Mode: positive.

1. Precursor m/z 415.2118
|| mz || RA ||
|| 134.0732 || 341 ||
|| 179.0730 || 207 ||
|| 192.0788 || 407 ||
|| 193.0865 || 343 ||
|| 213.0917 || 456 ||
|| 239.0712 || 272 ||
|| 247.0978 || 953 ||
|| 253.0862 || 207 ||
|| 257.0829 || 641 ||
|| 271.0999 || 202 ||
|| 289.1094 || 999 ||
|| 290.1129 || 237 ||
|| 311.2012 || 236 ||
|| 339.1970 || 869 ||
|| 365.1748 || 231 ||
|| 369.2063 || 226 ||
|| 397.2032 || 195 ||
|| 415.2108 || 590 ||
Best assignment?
Best ion formula, uncertain: C24H31O6+. Observed at 5.5 min.
Peaks: 415.2108 = C24H31O6+ (precursor); 397.2032 = C24H29O5+; 369.2063 = C23H29O4+; 365.1748 = C23H25O4+; 339.1970 = C22H27O3+; 311.2012 = C21H27O2+; 289.1094 = C16H17O5+; 271.0999 = C16H15O4+; 257.0829 = C15H13O4+; 253.0862 = C16H13O3+; 247.0978 = C14H15O4+; 239.0712 = C15H11O3+; 213.0917 = C14H13O2+; 193.0865 = C11H13O3+; 179.0730 = C10H11O3+

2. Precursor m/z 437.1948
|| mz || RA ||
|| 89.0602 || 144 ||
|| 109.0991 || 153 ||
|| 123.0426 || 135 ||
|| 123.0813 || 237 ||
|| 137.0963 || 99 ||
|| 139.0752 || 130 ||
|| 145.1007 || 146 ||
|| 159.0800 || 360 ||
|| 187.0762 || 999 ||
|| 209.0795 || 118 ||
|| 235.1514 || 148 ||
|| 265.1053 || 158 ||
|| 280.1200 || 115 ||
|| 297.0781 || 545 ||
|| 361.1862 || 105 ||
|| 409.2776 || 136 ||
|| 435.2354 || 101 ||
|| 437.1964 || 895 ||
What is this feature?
Best ion formula, uncertain: C24H30NaO6+. This ion alone may not settle the call. Observed at 5.5 min.
Peaks: 437.1964 = C24H30NaO6+ (precursor); 361.1862 = C24H25O3+; 235.1514 = C18H19+; 209.0795 = C9H14NaO4+; 123.0813 = C8H11O+

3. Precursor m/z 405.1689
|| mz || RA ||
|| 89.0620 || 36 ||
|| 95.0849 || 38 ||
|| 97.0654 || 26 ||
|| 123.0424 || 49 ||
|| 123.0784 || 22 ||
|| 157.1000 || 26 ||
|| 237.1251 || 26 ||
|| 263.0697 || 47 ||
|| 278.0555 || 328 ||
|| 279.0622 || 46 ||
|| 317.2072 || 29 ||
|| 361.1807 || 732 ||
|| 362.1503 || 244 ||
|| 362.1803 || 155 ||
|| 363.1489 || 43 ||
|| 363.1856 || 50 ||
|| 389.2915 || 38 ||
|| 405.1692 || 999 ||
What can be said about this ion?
[M+Na]+ of C23H26O5; a weak lead is Monascorubrin, CC=CC1=CC2=CC3=C(C(=O)CCCCCCC)C(=O)OC3(C)C(=O)C2=CO1 or something close to it. This ion alone may not settle the call. Observed at 5.6 min.
Peaks: 405.1692 = C23H26NaO5+ (precursor); 361.1807 = C22H26NaO3+; 279.0622 = C15H12NaO4+

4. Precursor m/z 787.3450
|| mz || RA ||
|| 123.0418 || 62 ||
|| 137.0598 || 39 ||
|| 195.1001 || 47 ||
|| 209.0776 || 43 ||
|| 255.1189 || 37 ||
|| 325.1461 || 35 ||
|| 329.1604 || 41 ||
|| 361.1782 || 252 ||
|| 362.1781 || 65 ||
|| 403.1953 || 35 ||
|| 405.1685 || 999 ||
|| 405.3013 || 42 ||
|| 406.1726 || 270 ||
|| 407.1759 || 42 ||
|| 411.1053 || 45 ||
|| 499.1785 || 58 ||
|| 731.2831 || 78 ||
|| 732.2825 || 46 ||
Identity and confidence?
C46H52NaO10+; most likely C23H26O5 as [2M+Na]+. No structure assigned. This ion alone may not settle the call. Observed at 5.6 min.
Peaks: 731.2831 = C42H44NaO10+; 361.1782 = C22H26NaO3+; 209.0776 = C9H14NaO4+; 195.1001 = C9H16NaO3+

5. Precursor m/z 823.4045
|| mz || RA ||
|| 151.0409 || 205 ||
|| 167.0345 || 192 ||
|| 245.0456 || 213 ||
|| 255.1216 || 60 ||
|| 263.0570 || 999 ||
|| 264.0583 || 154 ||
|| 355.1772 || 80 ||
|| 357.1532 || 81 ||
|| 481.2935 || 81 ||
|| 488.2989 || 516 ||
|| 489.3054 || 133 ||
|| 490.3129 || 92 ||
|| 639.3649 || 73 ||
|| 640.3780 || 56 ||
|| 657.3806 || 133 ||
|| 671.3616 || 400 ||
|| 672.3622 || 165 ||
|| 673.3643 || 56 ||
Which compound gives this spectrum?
Best ion formula, uncertain: C47H60NaO11+. This ion alone may not settle the call. Observed at 6.0 min.
Peaks: 151.0409 = C8H7O3+

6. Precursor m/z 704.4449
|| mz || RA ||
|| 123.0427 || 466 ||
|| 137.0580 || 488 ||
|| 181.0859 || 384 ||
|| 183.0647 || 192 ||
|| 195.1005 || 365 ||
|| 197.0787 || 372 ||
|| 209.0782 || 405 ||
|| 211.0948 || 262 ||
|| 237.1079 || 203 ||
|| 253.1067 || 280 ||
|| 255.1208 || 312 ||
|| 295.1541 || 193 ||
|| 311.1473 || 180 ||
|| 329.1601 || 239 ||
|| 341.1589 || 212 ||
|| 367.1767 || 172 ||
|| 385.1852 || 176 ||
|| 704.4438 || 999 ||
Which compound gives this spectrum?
Best ion formula, uncertain: C36H63N3NaO9+. This scan alone may not settle the call. Observed at 6.0 min.
Structure candidates for C36H63N3O9 [M+Na]+, most likely first: Enniatin A, CCC(C)C1C(=O)OC(C(C)C)C(=O)N(C)C(C(C)CC)C(=O)OC(C(C)C)C(=O)N(C)C(C(C)CC)C(=O)OC(C(C)C)C(=O)N1C: 14%; CCC(C)C1OC(=O)C(C(C)C)N(C)C(=O)C(C(C)CC)OC(=O)C(C(C)C)N(C)C(=O)C(C(C)CC)OC(=O)C(C(C)C)N(C)C1=O: 7%; Enniatin C, CC(C)CC1C(=O)OC(C(C)C)C(=O)N(C)C(CC(C)C)C(=O)OC(C(C)C)C(=O)N(C)C(CC(C)C)C(=O)OC(C(C)C)C(=O)N1C: 5%; something else: 74%
Peaks: 704.4438 = C36H63N3NaO9+ (precursor); 237.1079 = C8H17N2O6+

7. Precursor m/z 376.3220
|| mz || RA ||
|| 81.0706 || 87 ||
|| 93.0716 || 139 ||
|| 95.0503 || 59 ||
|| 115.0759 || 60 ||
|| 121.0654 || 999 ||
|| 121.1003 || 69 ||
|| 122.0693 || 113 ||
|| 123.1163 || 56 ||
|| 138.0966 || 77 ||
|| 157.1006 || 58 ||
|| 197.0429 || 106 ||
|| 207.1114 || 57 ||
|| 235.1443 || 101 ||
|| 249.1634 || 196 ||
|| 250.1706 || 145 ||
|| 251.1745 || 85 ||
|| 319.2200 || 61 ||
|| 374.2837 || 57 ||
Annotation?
Best ion formula, uncertain: C24H42NO2+. Observed at 6.1 min.
Peaks: 157.1006 = C12H13+; 123.1163 = C9H15+; 121.1003 = C9H13+; 121.0654 = C8H9O+; 115.0759 = C6H11O2+; 95.0503 = C6H7O+; 93.0716 = C7H9+; 81.0706 = C6H9+

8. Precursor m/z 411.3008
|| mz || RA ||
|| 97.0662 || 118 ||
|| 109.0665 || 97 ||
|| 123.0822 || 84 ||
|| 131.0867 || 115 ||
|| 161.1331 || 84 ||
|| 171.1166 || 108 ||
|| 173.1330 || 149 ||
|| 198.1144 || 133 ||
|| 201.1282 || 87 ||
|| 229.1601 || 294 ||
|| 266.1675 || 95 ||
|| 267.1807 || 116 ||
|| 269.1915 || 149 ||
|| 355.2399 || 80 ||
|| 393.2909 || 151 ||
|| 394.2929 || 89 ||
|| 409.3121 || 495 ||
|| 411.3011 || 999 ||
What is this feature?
Neutral losses: H2O to 393.2909, C4H8 to 355.2399. No confident formula. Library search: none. Observed at 6.2 min.

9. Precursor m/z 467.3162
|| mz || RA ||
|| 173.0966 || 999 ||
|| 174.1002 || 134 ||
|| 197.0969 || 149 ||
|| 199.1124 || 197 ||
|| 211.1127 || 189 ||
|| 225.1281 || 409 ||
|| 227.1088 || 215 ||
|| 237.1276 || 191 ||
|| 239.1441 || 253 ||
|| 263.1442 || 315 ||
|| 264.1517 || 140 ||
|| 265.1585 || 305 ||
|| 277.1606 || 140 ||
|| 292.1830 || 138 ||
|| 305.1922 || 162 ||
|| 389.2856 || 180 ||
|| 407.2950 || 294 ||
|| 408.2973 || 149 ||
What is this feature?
Neutral losses: C2H4O2 to 407.2950. No confident formula. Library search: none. Observed at 6.2 min.

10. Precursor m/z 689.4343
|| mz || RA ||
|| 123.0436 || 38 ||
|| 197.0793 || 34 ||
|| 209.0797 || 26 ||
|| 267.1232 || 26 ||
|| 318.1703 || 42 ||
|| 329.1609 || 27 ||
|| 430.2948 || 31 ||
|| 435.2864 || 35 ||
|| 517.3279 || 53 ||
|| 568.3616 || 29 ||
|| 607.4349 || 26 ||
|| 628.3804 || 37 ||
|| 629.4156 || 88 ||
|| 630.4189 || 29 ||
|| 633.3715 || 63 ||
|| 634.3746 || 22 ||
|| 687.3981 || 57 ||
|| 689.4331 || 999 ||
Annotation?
Neutral losses: C4H8 to 633.3715, C2H4O2 to 629.4156. No confident formula. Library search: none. Observed at 6.2 min.

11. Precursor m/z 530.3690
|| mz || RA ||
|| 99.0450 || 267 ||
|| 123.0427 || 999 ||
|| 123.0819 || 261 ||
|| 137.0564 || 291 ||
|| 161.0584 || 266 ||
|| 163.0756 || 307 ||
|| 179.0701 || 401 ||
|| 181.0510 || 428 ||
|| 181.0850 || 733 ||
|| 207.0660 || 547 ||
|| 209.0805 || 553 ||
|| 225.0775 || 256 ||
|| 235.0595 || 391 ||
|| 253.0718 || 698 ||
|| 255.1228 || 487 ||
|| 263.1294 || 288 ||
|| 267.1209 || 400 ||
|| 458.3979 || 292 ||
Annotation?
Best ion formula, uncertain: C28H52NO8+. This scan alone may not settle the call. Observed at 6.4 min.

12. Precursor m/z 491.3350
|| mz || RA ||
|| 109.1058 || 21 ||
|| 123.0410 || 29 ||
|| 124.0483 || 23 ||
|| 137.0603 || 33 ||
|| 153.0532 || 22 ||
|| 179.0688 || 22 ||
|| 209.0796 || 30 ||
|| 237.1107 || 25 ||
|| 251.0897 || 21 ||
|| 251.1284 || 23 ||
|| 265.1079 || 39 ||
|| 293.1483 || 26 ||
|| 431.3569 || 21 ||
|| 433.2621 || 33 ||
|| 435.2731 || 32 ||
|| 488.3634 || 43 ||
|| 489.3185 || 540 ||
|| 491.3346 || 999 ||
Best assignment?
Tentative formulas, best first: C24H47N2O8+ 0.11. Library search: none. Observed at 6.7 min.

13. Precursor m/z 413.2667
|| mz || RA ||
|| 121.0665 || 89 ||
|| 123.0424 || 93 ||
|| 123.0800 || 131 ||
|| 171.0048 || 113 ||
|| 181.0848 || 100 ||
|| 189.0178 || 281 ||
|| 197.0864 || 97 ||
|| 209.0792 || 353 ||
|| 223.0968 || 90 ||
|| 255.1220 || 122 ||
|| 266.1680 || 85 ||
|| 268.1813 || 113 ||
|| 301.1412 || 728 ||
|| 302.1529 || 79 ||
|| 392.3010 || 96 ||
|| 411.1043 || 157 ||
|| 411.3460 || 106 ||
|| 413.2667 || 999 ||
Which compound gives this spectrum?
Best ion formula, uncertain: C24H38NaO4+. Class: Benzene and substituted derivatives. Observed at 6.8 min.
Structure candidates for C24H38O4 [M+Na]+, most likely first: Diisooctyl phthalate, CC(C)CCCCCOC(=O)c1ccccc1C(=O)OCCCCCC(C)C: 16%; Dioctyl Phthalate, CCCCCCCCOC(=O)c1ccccc1C(=O)OCCCCCCCC: 9%; CCCCCCC(C)OC(=O)c1ccccc1C(=O)OC(C)CCCCCC: 5%; bis(2-ethylhexyl) benzene-1,3-dicarboxylate, CCCCC(CC)COC(=O)c1cccc(C(=O)OCC(CC)CCCC)c1: 3%; something else: 67%
Peaks: 413.2667 = C24H38NaO4+ (precursor); 301.1412 = C16H22NaO4+; 209.0792 = C9H14NaO4+; 181.0848 = C8H14NaO3+; 121.0665 = C8H9O+

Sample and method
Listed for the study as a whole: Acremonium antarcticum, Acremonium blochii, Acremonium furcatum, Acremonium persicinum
Mass spectrometer: impact HD
Study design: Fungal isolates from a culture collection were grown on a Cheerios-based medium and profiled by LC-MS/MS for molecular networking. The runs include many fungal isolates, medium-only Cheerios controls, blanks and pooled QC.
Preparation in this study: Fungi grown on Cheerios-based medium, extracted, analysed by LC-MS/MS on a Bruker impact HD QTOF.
Method: LC-MS/MS, Bruker impact HD
Medium: Cheerios-based medium
Dataset: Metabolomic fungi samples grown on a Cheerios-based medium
